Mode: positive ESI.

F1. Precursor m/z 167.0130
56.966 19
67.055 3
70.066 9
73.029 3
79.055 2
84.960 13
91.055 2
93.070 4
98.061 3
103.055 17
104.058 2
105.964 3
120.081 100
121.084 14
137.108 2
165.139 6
Not annotated. Retention 260 s. Collision energy 55.

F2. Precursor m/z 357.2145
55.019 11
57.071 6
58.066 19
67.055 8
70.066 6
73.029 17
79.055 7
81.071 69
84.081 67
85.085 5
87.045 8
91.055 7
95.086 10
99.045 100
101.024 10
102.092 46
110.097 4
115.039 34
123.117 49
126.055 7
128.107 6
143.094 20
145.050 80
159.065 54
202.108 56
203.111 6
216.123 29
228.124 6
Low-mass fragments fit 128.107 C7H14NO+, 126.055 C6H8NO2+, 123.117 C9H15+, 115.039 C5H7O3+, 102.092 C5H12NO+, 101.024 C4H5O3+, 99.045 C5H7O2+, 95.086 C7H11+, 91.055 C7H7+, 87.045 C4H7O2+, 84.081 C5H10N+, 81.071 C6H9+, 79.055 C6H7+, 73.029 C3H5O2+, 70.066 C4H8N+, 67.055 C5H7+. Possible markers: 84.081 (lysine or pipecolate immonium). The spectrum may be mixed. Retention 261 s. Collision energy 55.

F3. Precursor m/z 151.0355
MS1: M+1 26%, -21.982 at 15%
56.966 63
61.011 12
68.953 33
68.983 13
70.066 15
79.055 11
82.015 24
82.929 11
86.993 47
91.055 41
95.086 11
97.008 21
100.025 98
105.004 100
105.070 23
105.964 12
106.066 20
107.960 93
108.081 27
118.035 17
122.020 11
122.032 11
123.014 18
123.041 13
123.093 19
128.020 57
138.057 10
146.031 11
Mass differences fit CO to 123.041. Low-mass fragments fit 79.055 C6H7+. Retention 261 s. Collision energy 55.

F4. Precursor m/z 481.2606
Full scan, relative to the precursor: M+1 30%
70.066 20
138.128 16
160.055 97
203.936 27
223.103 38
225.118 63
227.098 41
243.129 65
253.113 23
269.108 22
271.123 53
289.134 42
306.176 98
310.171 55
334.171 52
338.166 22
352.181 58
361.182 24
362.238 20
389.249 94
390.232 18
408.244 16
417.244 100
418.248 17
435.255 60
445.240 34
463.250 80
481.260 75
Low-mass fragments fit 138.128 C9H16N+. Retention 262 s. Collision energy 55.

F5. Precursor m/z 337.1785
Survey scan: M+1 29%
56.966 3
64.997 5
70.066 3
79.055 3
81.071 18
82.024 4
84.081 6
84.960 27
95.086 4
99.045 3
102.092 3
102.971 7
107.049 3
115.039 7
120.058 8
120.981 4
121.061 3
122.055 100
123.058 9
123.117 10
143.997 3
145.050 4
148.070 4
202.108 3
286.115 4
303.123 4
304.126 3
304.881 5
Low-mass fragments fit 123.117 C9H15+, 115.039 C5H7O3+, 84.081 C5H10N+, 81.071 C6H9+. Retention 263 s. Collision energy 55.

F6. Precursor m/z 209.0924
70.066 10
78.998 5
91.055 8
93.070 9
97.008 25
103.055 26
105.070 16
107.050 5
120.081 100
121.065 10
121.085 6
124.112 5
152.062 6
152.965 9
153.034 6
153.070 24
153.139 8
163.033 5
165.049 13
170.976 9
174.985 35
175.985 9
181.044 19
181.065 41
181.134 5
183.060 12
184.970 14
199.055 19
Tentative composition C10H13N2O3+. Much of the strong signal is not assigned to this ion. The spectrum may be mixed. Retention 263 s. Collision energy 55.

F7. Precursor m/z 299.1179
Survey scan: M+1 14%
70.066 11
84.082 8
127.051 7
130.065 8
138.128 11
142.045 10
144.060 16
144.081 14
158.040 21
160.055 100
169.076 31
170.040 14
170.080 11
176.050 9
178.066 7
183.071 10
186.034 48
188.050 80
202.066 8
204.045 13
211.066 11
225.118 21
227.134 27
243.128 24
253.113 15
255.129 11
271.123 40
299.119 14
Mass differences fit CO to 271.123, CO2 to 255.129, CH2O2 to 253.113, C2H2O3 to 225.118. Low-mass fragments fit 144.081 C10H10N+, 138.128 C9H16N+, 130.065 C9H8N+, 127.051 C5H7N2O2+, 84.082 C5H10N+. Retention 263 s. Collision energy 55.

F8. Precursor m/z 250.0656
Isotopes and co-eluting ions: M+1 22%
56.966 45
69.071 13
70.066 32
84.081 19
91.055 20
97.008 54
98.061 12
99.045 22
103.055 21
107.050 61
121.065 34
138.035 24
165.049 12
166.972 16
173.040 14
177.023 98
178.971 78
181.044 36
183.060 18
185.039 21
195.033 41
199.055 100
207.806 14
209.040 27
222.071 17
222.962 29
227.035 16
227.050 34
Mass differences fit CO to 222.071. Low-mass fragments fit 121.065 C8H9O+, 107.050 C7H7O+, 103.055 C8H7+, 98.061 C5H8NO+, 91.055 C7H7+, 84.081 C5H10N+. Possible markers: 91.055 (benzyl or tropylium), 84.081 (lysine or pipecolate immonium). Retention 264 s. Collision energy 55.

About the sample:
Organism: Bacteroides thetaiotaomicron
Instrument: Thermo Q-Exactive HF
Strain: ATCC 29148
Method: Fmoc-derivatization-LC-HRMS
Material: microbial cells
Time: 24 h
Treatment: 13C-labelled inulin tracer
Run details: sample source: Bacteroides thetaiotaomicron cells
Project: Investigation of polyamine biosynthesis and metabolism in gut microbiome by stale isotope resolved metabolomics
